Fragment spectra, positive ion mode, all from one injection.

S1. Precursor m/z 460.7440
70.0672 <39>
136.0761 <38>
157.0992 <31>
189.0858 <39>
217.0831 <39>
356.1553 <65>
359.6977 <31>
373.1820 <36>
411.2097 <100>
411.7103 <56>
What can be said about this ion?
No confident match or formula. tR 3.3 min.

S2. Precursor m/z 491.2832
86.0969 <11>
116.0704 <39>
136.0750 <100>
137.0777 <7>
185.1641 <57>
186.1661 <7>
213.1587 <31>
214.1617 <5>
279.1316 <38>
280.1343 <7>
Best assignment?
Fragments with one fitting formula: 116.0704 C5H10NO2+, 86.0969 C5H12N+. tR 3.7 min.

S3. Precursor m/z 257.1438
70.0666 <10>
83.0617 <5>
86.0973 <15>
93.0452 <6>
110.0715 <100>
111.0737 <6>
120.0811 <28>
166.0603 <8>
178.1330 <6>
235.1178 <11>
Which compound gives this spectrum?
Fragments with one fitting formula: 120.0811 C8H10N+, 110.0715 C5H8N3+, 93.0452 C5H5N2+, 86.0973 C5H12N+. tR 3.3 min.

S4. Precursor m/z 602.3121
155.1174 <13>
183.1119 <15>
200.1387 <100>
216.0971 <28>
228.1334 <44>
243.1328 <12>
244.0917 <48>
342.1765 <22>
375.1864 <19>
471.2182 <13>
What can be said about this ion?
Ion formula probably C25H44N7O10+. This scan alone may not settle the call. tR 3.4 min.
Chance of each structure for C25H43N7O10 [M+H]+: CC(C)CC(NC(=O)C(CC(C)C)NC(=O)C(CC(N)=O)NC(=O)C(CCC(=O)O)NC(=O)C(N)CC(N)=O)C(=O)O: 0.11; none of these: 0.89
Peak formulas, by exact mass: 183.1119: C7H13N5O+•; 216.0971: C6H12N6O3+•; 228.1334: C8H16N6O2+•; 243.1328: C9H17N5O3+•; 342.1765: C13H28NO9+

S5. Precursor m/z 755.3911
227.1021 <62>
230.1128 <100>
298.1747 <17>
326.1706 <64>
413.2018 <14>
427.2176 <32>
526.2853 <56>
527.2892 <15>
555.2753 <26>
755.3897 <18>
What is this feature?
C33H55N8O12+; most likely C33H54N8O12 as [M+H]+. No structure assigned. tR 3.3 min.
Peak formulas, by exact mass: 227.1021: C8H13N5O3+•; 230.1128: C7H14N6O3+•; 555.2753: C19H39N8O11+; 755.3897: C33H55N8O12+ (precursor)

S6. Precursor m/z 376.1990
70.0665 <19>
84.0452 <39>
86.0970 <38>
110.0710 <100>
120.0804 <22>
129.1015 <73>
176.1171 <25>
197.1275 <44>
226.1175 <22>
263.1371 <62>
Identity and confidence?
Fragments with one fitting formula: 110.0710 C5H8N3+, 86.0970 C5H12N+, 84.0452 C4H6NO+. tR 3.6 min.

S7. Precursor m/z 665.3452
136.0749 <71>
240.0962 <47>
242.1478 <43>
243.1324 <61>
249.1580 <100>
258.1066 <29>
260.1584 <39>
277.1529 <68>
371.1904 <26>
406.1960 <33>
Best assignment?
Unassigned. tR 3.8 min.

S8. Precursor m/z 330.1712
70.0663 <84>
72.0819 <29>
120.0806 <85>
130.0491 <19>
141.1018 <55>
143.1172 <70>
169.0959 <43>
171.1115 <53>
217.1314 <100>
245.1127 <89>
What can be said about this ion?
Fragments with one fitting formula: 120.0806 C8H10N+, 72.0819 C4H10N+. tR 3.7 min.

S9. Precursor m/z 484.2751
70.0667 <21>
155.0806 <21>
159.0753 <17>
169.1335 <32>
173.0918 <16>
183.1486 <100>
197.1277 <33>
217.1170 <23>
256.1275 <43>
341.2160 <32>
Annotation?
Ion formula probably C22H38N5O7+. This scan alone may not settle the call. tR 3.4 min.
Peak formulas, by exact mass: 155.0806: C5H9N5O+•; 169.1335: C9H17N2O+; 197.1277: C8H15N5O+•

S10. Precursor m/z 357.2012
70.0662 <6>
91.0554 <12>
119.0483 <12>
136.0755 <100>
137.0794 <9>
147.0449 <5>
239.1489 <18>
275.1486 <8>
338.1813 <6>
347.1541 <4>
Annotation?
Tentative formulas, best first: C17H29N2O6+ (60% of fragment height). Fragments with one fitting formula: 91.0554 C7H7+, 70.0662 C4H8N+. tR 3.5 min.

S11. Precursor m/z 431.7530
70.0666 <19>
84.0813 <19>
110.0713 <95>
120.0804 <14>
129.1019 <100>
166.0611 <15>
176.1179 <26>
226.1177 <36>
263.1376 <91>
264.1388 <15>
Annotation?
Fragments with one fitting formula: 110.0713 C5H8N3+, 84.0813 C5H10N+. tR 3.6 min.

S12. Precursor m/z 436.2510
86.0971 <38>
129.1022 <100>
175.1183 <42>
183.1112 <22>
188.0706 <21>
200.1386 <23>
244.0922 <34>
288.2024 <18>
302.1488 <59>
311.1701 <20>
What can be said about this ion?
Fragments with one fitting formula: 86.0971 C5H12N+. tR 3.5 min.

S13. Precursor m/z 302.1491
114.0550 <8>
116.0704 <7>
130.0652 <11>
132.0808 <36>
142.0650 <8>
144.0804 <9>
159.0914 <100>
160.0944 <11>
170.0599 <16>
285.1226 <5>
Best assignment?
[M+H]+ of C16H19N3O3; a weak lead is trp-pro, NC(Cc1c[nH]c2ccccc12)C(=O)N1CCCC1C(=O)O or something close to it. This scan alone may not settle the call. tR 3.3 min.
Chance of each structure for C16H19N3O3 [M+H]+: trp-pro, NC(Cc1c[nH]c2ccccc12)C(=O)N1CCCC1C(=O)O: 0.54; none of these: 0.46
Peak formulas, by exact mass: 114.0550: C5H8NO2+; 116.0704: C5H10NO2+; 130.0652: C9H8N+; 132.0808: C9H10N+; 142.0650: C10H8N+; 144.0804: C10H10N+; 159.0914: C10H11N2+; 170.0599: C11H8NO+

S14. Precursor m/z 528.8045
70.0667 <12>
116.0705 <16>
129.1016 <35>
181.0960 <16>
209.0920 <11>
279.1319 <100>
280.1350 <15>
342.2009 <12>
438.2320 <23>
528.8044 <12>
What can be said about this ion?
Fragments with one fitting formula: 116.0705 C5H10NO2+. tR 3.6 min.

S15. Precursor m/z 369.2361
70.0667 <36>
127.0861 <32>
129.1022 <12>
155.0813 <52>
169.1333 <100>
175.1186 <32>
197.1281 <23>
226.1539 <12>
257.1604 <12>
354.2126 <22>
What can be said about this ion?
No confident match or formula. tR 3.4 min.

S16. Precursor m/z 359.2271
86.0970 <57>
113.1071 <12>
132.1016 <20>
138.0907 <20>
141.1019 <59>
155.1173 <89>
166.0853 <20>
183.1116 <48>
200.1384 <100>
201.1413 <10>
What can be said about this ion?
Ion formula probably C16H31N4O5+. This scan alone may not settle the call. tR 3.5 min.

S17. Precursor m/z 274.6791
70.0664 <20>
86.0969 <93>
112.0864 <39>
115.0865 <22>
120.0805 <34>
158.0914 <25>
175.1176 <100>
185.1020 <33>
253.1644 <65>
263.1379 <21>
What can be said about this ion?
Unknown. tR 3.8 min.

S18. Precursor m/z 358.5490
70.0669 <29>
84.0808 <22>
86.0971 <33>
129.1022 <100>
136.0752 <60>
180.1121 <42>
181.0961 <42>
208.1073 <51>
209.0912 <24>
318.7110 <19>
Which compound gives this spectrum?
Fragments with one fitting formula: 86.0971 C5H12N+, 84.0808 C5H10N+. tR 3.3 min.

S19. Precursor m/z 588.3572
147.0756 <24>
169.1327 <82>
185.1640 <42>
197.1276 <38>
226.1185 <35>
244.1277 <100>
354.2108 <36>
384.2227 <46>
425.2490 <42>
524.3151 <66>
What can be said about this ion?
Unassigned. tR 3.6 min.

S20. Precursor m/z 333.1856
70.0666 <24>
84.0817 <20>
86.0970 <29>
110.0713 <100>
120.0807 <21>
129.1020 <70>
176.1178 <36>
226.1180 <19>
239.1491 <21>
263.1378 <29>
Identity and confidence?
Fragments with one fitting formula: 120.0807 C8H10N+, 110.0713 C5H8N3+, 86.0970 C5H12N+, 84.0817 C5H10N+. tR 3.5 min.

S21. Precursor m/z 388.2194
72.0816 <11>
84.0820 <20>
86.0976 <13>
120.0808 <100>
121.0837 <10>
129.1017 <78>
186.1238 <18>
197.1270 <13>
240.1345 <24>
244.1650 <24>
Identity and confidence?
Fragments with one fitting formula: 120.0808 C8H10N+, 86.0976 C5H12N+, 72.0816 C4H10N+. tR 3.4 min.

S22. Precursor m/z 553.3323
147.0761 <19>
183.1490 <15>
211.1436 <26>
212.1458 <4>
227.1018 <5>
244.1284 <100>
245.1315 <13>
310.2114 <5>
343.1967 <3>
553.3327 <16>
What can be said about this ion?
[M+H]+ of C26H44N6O7; a weak lead is CC(C)CC(N)C(=O)N1CCCC1C(=O)NC(C(=O)N1CCCC1C(=O)NC(CCC(N)=O)C(=O)O)C(C)C or something close to it. tR 3.4 min.
Chance of each structure for C26H44N6O7 [M+H]+: CC(C)CC(N)C(=O)N1CCCC1C(=O)NC(C(=O)N1CCCC1C(=O)NC(CCC(N)=O)C(=O)O)C(C)C: 0.54; CCC(C)C(N)C(=O)N1CCCC1C(=O)NC(C(=O)N1CCCC1C(=O)NC(CCC(N)=O)C(=O)O)C(C)C (in silico): 0.07; none of these: 0.39
Peak formulas, by exact mass: 183.1490: C10H19N2O+; 211.1436: C9H17N5O+•; 244.1284: C8H16N6O3+•; 553.3327: C26H45N6O7+ (precursor)

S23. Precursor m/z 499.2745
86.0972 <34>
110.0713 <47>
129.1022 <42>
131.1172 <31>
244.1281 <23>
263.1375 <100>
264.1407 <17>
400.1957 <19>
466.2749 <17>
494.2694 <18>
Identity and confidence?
Fragments with one fitting formula: 110.0713 C5H8N3+, 86.0972 C5H12N+. tR 3.5 min.

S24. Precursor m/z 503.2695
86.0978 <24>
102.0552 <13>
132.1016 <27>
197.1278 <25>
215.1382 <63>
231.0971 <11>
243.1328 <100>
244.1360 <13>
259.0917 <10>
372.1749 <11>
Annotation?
Fragments with one fitting formula: 102.0552 C4H8NO2+. tR 3.5 min.

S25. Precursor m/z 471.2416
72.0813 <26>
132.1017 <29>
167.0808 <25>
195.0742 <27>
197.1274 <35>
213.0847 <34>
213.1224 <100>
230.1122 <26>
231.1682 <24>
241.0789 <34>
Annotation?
Fragments with one fitting formula: 72.0813 C4H10N+. tR 3.7 min.

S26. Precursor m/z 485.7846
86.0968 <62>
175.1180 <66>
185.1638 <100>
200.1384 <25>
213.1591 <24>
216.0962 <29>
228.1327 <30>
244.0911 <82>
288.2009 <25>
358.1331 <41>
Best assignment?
Fragments with one fitting formula: 86.0968 C5H12N+. tR 3.7 min.

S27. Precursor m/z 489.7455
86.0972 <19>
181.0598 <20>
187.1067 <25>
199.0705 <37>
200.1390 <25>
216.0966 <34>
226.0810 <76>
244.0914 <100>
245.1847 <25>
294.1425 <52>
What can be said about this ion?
Fragments with one fitting formula: 86.0972 C5H12N+. tR 3.6 min.

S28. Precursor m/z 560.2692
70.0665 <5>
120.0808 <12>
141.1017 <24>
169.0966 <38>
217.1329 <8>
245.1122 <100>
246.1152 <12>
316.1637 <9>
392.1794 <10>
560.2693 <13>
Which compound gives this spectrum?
Likely CC(N)C(=O)N1CCCC1C(=O)NC(Cc1ccccc1)C(=O)N1CCCC1C(=O)NC(CCC(=O)O)C(=O)O or a close isomer (C27H37N5O8, [M+H]+). Class: Polypeptides. tR 3.5 min.
Chance of each structure for C27H37N5O8 [M+H]+: CC(N)C(=O)N1CCCC1C(=O)NC(Cc1ccccc1)C(=O)N1CCCC1C(=O)NC(CCC(=O)O)C(=O)O: 0.78; none of these: 0.22
Peak formulas, by exact mass: 120.0808: C8H10N+; 169.0966: C6H11N5O+•; 245.1122: C8H15N5O4+•; 316.1637: C12H22N5O5+; 392.1794: C14H26N5O8+; 560.2693: C27H38N5O8+ (precursor)

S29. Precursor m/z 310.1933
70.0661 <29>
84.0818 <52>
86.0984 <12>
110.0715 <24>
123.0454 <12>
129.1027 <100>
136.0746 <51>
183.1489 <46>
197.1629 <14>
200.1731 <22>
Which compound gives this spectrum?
Fragments with one fitting formula: 110.0715 C5H8N3+, 84.0818 C5H10N+, 70.0661 C4H8N+. tR 3.4 min.

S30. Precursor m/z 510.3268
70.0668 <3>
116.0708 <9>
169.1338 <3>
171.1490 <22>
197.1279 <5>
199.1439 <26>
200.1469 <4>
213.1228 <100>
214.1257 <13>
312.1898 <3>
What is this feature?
Likely CC(C)C(N)C(=O)NC(C(=O)NC(C(=O)N1CCCC1C(=O)N1CCCC1C(=O)O)C(C)C)C(C)C or a close isomer (C25H43N5O6, [M+H]+). tR 3.3 min.
Chance of each structure for C25H43N5O6 [M+H]+: CC(C)C(N)C(=O)NC(C(=O)NC(C(=O)N1CCCC1C(=O)N1CCCC1C(=O)O)C(C)C)C(C)C: 0.78; none of these: 0.22
Peak formulas, by exact mass: 116.0708: C5H10NO2+; 171.1490: C9H19N2O+; 213.1228: C8H15N5O2+•

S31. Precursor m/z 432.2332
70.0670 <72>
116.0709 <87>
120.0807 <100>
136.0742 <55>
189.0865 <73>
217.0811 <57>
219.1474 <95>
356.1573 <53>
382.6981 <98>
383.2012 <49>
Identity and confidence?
Fragments with one fitting formula: 120.0807 C8H10N+, 116.0709 C5H10NO2+. tR 3.4 min.

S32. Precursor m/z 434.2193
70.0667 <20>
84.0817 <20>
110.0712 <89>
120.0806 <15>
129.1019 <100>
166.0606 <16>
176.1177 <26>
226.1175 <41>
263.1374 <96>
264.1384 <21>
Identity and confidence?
Fragments with one fitting formula: 120.0806 C8H10N+, 110.0712 C5H8N3+, 84.0817 C5H10N+. tR 3.6 min.

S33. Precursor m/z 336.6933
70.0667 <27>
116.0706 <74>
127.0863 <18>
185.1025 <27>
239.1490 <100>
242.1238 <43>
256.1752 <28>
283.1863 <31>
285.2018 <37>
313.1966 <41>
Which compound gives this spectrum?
Fragments with one fitting formula: 116.0706 C5H10NO2+. tR 3.5 min.

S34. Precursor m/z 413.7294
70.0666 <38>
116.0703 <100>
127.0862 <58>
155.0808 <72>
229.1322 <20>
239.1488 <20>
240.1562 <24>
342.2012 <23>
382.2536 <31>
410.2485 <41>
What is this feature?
Fragments with one fitting formula: 116.0703 C5H10NO2+. tR 3.6 min.

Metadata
Source given for the study: food metagenome
Acquired on: maXis
This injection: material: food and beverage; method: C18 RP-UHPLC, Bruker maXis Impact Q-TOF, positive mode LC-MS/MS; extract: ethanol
Data set: Global Foodomics dataset 3500
